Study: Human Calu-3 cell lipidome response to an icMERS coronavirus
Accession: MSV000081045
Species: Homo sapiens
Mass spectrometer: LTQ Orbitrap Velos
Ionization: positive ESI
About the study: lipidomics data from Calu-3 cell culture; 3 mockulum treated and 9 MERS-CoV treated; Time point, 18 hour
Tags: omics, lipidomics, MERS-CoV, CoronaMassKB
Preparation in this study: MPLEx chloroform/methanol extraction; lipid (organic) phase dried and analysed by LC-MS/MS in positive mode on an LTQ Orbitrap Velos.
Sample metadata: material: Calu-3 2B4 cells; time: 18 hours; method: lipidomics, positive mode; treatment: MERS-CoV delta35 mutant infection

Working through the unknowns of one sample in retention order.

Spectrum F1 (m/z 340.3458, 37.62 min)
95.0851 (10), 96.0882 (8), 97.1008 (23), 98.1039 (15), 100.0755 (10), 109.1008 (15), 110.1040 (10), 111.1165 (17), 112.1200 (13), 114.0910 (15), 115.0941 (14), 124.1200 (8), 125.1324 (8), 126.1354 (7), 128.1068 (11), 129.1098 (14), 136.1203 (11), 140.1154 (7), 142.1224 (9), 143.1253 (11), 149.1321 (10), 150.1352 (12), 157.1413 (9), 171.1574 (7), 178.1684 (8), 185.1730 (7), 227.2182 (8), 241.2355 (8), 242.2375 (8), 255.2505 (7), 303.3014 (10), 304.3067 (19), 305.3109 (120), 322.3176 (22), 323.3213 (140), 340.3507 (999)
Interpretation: Neutral losses: NH3 to 323.3213, H2O + NH3 to 305.3109. Ion formula probably C22H44NO+. What was isolated is the M+2 isotope of that ion.

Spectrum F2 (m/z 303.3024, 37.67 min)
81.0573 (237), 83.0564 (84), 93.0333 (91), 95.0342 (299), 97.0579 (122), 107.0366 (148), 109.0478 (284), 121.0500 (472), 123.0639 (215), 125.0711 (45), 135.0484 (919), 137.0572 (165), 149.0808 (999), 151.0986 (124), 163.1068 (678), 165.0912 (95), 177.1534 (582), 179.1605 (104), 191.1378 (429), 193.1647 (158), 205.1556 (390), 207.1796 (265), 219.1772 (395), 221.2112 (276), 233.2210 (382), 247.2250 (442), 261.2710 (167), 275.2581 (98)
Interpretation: Ion formula probably C22H39+. A better scan would help confirm this. Much of the strong signal is not assigned to this ion.

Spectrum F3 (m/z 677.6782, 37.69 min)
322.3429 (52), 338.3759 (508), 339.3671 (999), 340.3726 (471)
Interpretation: Ion formula probably C44H87N2O2+. What was isolated is the M+2 isotope of that ion.

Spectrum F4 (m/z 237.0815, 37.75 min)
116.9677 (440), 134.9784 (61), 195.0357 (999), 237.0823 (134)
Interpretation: Likely calcium adduct ion: CaC8H21O3S+. Confidence 0.93.

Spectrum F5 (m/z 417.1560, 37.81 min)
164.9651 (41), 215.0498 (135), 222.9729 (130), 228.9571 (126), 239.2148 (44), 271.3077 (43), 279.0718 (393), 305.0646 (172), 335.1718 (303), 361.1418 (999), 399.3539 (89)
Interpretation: Ion formula probably C19H31O6P2+. A better scan would help confirm this. Much of the strong signal is not assigned to this ion.

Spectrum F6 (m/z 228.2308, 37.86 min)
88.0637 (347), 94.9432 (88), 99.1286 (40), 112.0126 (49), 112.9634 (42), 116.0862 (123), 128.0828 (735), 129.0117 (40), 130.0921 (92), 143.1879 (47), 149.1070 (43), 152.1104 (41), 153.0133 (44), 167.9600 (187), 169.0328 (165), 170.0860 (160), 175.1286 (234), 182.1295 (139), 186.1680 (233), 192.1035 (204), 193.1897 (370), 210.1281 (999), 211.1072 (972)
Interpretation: Ion formula probably C14H30NO+. Much of the strong signal is not assigned to this ion.

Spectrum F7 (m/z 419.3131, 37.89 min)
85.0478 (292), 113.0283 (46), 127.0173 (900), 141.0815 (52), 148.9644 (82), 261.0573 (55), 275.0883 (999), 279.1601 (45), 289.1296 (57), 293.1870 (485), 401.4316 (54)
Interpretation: Composition C26H43O4+; not identified further. A better scan would help confirm this. Much of the strong signal is not assigned to this ion.

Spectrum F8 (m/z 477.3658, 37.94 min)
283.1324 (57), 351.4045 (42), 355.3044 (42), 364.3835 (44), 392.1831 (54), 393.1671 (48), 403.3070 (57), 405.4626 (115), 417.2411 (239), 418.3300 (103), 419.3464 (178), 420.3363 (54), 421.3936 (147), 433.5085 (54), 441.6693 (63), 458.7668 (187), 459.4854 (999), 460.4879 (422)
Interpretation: Ion formula probably C28H49N2O4+. A better scan would help confirm this.
